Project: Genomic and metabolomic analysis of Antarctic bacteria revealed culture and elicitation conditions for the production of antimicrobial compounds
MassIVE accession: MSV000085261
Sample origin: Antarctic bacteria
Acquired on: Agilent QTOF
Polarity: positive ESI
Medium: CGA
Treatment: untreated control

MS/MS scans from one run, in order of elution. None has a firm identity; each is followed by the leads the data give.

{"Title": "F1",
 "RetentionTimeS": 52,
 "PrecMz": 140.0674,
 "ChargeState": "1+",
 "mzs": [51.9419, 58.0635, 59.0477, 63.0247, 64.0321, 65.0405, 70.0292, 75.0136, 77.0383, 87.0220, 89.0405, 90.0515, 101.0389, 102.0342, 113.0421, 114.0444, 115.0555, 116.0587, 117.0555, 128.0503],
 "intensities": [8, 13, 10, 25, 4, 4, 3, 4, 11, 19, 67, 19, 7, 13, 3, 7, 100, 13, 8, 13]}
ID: Tentative composition C5H11NNaO2+. A better scan would help confirm this. Much of the strong signal is not assigned to this ion.

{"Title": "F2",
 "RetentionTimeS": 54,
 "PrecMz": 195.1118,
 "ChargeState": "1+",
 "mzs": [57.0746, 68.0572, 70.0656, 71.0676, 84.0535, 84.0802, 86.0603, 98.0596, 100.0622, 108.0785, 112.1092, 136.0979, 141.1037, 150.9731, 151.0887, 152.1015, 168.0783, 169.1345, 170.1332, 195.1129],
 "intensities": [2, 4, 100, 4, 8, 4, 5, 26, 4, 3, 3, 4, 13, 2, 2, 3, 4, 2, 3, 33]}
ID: Tentatively O=C1C2CCCN2C(=O)C2CCCN12 or a related isomer (C10H14N2O2, [M+H]+). A better scan would help confirm this.
Structure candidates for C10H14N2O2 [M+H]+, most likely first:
- O=C1C2CCCN2C(=O)C2CCCN12: 0.62
- something else: 0.38
Assigned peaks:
- 195.1129: C10H15N2O2+ (precursor)
- 98.0596: C5H8NO+ (C5H7NO lost)
- 86.0603: C4H8NO+ (C6H7NO lost)
- 70.0656: C4H8N+ (C6H7NO2 lost)

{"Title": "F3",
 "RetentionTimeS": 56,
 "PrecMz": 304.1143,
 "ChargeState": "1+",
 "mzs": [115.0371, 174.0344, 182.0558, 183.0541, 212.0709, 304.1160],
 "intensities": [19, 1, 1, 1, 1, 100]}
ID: Tentative composition C14H19NNaO5+. A better scan would help confirm this.
Assigned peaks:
- 304.1160: C14H19NNaO5+ (precursor)
- 212.0709: C13H10NO2+ (CH9NaO3 lost)
- 182.0558: C10H9NNaO+ (C4H10O4 lost)

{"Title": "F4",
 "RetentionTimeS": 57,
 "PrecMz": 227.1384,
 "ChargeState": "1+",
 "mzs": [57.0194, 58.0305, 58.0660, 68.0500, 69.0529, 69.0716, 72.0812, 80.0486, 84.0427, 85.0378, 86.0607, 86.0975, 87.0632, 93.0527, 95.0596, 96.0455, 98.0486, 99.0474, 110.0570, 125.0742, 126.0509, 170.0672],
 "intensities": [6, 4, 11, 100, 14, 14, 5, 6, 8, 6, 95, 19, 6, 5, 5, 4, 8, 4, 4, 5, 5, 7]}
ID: Tentatively cyclo(L-Leu-L-4-Hyp), CC(C)CC1NC(=O)C2CC(O)CN2C1=O or a related isomer (C11H18N2O3, [M+H]+). Class: Carboxylic acids and derivatives.
Structure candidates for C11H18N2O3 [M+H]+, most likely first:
- cyclo(L-Leu-L-4-Hyp), CC(C)CC1NC(=O)C2CC(O)CN2C1=O: 0.21
- CC(C)CC1NC(=O)C2C(O)CCN2C1=O: 0.06
- CCC(C)C1NC(=O)C2CC(O)CN2C1=O: 0.04
- CCC(C)C1NC(=O)C2C(O)CCN2C1=O: 0.04
- something else: 0.65
Assigned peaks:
- 96.0455: C5H6NO+ (C6H13NO2 lost)
- 95.0596: C5H7N2+ (C6H12O3 lost)
- 93.0527: C3H9O3+ (C8H10N2 lost)
- 86.0975: C5H12N+ (C6H7NO3 lost)
- 86.0607: C4H8NO+ (C7H11NO2 lost)
- 85.0378: C3H5N2O+ (C8H14O2 lost)
- 84.0427: C4H6NO+ (C7H13NO2 lost)
- 80.0486: C5H6N+ (C6H13NO3 lost)
- 72.0812: C4H10N+ (C7H9NO3 lost)
- 68.0500: C4H6N+ (C7H13NO3 lost)
- 58.0660: C3H8N+ (C8H11NO3 lost)

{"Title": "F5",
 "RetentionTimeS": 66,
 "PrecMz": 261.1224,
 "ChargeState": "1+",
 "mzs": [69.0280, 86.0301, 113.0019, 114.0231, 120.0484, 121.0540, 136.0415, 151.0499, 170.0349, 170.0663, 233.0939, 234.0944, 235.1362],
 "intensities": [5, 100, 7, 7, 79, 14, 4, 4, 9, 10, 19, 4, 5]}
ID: Tentative composition C14H17N2O3+. A better scan would help confirm this.

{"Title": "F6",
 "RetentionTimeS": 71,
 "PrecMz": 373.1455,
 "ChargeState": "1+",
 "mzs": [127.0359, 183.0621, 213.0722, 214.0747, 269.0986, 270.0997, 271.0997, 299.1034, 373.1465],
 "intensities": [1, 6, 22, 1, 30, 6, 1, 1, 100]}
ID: Tentative composition C15H26NaO9+.
Structure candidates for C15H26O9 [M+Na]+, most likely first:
- CC(O)CC(=O)OC(C)CC(=O)OC(C)CC(=O)OCC(O)CO: 0.08
- 2,3-bis(3-hydroxybutanoyloxy)propyl 3-hydroxybutanoate, CC(O)CC(=O)OCC(COC(=O)CC(C)O)OC(=O)CC(C)O: 0.05
- something else: 0.87
Assigned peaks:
- 373.1465: C15H26NaO9+ (precursor)
- 213.0722: C8H14NaO5+ (C7H12O4 lost)
- 183.0621: C7H12NaO4+ (C8H14O5 lost)

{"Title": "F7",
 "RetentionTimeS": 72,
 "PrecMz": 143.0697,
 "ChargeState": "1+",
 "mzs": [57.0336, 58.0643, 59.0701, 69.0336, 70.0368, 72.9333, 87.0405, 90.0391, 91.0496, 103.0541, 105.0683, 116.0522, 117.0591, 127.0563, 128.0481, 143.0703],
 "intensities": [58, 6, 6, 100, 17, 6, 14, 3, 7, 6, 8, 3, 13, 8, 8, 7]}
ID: Ion C7H11O3+, likely [M+H]+ of C7H10O3; structure open. A better scan would help confirm this.
Structure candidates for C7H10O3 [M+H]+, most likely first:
- Glycidyl methacrylate, C=C(C)C(=O)OCC1CO1: 0.35
- 2,3-dihydrofuran-3-yl propanoate, CCC(=O)OC1C=COC1: 0.03
- something else: 0.62
Assigned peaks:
- 143.0703: C7H11O3+ (precursor)
- 69.0336: C4H5O+ (C3H6O2 lost)
- 57.0336: C3H5O+ (C4H6O2 lost)

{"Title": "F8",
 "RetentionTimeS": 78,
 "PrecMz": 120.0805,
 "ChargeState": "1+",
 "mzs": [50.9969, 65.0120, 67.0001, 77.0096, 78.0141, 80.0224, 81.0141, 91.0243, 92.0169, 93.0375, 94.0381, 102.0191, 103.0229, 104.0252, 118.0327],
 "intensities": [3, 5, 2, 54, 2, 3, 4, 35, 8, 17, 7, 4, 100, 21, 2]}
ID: Tentative composition C8H10N+. Much of the strong signal is not assigned to this ion.

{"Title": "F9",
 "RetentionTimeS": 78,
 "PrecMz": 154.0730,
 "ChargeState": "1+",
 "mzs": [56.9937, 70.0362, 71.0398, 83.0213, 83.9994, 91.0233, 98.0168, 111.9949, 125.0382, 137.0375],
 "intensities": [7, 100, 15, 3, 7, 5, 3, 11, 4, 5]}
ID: Tentative composition C5H8N5O+. A better scan would help confirm this. Much of the strong signal is not assigned to this ion.

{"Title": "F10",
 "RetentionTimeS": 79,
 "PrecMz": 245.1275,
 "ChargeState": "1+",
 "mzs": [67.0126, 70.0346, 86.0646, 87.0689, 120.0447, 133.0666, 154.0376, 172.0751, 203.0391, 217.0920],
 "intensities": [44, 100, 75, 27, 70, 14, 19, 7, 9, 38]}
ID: Tentative composition C14H17N2O2+. A better scan would help confirm this.

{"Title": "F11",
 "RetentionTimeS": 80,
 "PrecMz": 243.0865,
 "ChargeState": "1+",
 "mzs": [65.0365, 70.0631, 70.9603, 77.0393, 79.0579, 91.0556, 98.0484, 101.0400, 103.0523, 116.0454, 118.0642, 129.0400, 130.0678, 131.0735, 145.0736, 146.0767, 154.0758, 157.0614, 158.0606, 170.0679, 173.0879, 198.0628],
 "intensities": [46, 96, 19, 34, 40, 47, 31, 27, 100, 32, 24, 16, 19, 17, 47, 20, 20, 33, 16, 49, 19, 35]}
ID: [M+H]+ of C12H10N4O2: lumichrome, Cc1cc2nc3[nH]c(=O)[nH]c(=O)c3nc2cc1C. Much of the strong signal is not assigned to this ion.

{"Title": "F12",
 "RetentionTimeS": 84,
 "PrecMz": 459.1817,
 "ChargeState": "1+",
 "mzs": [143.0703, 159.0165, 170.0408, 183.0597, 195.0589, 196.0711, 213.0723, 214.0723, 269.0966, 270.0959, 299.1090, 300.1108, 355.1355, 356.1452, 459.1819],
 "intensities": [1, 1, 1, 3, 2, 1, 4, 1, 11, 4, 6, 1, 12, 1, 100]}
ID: Tentatively CC(O)CC(=O)OC(C)CC(=O)OC(C)CC(=O)OC(C)CC(=O)OCC(O)CO or a related isomer (C19H32O11, [M+Na]+). Class: Carboxylic acids and derivatives.
Structure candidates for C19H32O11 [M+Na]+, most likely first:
- CC(O)CC(=O)OC(C)CC(=O)OC(C)CC(=O)OC(C)CC(=O)OCC(O)CO: 0.39
- something else: 0.61
Assigned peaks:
- 459.1819: C19H32NaO11+ (precursor)
- 269.0966: C11H18NaO6+ (C8H14O5 lost)
- 213.0723: C8H14NaO5+
- 143.0703: C7H11O3+

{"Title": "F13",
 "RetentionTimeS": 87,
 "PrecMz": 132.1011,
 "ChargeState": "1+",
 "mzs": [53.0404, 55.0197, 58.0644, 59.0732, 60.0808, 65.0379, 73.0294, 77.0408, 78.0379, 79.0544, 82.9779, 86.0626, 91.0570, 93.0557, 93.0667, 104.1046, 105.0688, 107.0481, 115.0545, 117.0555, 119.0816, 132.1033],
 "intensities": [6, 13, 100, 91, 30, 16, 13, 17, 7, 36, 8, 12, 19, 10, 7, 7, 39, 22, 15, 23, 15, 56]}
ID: Fragments with one fitting formula: 73.0294 C3H5O2+, 60.0808 C3H10N+, 58.0644 C3H8N+.

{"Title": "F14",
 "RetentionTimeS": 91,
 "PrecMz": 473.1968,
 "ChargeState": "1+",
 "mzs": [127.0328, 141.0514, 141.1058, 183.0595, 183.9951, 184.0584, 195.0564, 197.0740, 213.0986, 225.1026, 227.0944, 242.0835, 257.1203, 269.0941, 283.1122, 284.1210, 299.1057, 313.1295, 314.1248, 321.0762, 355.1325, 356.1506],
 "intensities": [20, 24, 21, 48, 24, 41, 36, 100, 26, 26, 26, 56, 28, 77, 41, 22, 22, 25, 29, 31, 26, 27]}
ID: No annotation.

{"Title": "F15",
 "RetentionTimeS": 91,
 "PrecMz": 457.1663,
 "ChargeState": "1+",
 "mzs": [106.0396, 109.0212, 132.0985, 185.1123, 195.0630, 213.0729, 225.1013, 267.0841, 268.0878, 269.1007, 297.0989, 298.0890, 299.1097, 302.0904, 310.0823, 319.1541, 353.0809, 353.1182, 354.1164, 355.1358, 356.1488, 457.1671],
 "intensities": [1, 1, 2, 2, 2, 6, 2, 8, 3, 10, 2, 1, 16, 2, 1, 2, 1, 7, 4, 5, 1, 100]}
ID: Unknown.

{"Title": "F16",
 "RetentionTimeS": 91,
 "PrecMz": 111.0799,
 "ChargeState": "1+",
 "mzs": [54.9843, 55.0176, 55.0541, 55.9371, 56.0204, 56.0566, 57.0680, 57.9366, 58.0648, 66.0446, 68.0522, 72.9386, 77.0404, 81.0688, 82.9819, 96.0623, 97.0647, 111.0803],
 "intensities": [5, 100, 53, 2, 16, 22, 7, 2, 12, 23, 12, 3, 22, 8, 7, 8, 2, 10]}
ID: Ion C7H11O+, likely [M+H]+ of C7H10O; structure open.
Structure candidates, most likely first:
- 2-butylcycloprop-2-en-1-one, CCCCc1cc1=O as [M+H]+: 0.18
- 3-prop-2-enylcyclobutan-1-one, C=CCC1CC(=O)C1 as [M+H]+: 0.09
- Butyl acrylate, C=CC(=O)OCCCC as [M+H-H2O]+: 0.08
- something else: 0.65
Assigned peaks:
- 111.0803: C7H11O+ (precursor)
- 81.0688: C6H9+ (CH2O lost)
- 57.0680: C4H9+ (C3H2O lost)
- 55.0541: C4H7+ (C3H4O lost)
- 55.0176: C3H3O+ (C4H8 lost)

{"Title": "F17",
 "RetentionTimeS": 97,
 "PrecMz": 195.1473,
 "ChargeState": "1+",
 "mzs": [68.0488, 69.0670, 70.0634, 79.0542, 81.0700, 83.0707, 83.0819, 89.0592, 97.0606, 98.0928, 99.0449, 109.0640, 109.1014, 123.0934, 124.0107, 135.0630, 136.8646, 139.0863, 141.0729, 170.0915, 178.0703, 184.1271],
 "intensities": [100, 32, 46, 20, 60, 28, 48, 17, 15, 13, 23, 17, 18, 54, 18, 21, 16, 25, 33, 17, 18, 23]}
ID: Composition C11H19N2O+; not identified further. A better scan would help confirm this. Much of the strong signal is not assigned to this ion.

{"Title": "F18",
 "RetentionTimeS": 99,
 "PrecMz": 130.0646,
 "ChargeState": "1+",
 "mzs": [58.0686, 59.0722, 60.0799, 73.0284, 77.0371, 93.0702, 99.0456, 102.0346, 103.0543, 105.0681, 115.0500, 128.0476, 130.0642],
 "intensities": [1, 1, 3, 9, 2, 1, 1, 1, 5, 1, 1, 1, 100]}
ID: Composition C9H8N+; not identified further. A better scan would help confirm this.

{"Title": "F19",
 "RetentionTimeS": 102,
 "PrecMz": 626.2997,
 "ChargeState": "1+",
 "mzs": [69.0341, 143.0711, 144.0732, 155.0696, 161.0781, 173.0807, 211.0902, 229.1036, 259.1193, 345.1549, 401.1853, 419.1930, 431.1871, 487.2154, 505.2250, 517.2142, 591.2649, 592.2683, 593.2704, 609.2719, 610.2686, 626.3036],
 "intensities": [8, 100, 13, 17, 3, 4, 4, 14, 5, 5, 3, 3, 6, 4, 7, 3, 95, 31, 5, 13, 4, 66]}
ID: Ion C27H48NO15+, likely [M+NH4]+ of C27H44O15; structure open. A better scan would help confirm this.
Assigned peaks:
- 626.3036: C27H48NO15+ (precursor)
- 610.2686: C26H44NO15+ (CH4 lost)
- 609.2719: C27H45O15+ (NH3 lost)
- 591.2649: C27H43O14+ (H2O + NH3 lost)
- 505.2250: C23H37O12+ (C4H11NO3 lost)
- 431.1871: C20H31O10+ (C7H17NO5 lost)
- 345.1549: C16H25O8+
- 155.0696: C8H11O3+
- 143.0711: C7H11O3+
- 69.0341: C4H5O+

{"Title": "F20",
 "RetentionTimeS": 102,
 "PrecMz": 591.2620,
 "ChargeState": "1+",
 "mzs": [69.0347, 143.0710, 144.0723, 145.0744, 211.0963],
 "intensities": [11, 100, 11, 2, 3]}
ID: Tentative composition C27H43O14+. A better scan would help confirm this.
Assigned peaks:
- 143.0710: C7H11O3+
- 69.0347: C4H5O+

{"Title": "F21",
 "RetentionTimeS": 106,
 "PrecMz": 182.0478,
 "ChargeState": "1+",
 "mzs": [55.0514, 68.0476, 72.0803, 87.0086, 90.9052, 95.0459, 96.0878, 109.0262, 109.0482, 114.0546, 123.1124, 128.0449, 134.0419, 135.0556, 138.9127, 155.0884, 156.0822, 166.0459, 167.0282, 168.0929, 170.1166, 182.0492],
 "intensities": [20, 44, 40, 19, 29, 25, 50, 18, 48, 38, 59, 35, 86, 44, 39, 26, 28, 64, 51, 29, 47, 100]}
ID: Tentative composition C6H8N5S+. A better scan would help confirm this. Much of the strong signal is not assigned to this ion.

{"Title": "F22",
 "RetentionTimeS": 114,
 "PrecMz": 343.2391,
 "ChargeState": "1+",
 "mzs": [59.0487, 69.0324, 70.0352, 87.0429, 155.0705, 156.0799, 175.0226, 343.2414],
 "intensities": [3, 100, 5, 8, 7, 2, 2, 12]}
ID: Fragments with one fitting formula: 87.0429 C4H7O2+. Ranked ion formulas (unconfirmed): C18H35N2O2S+ (55% of fragment height).
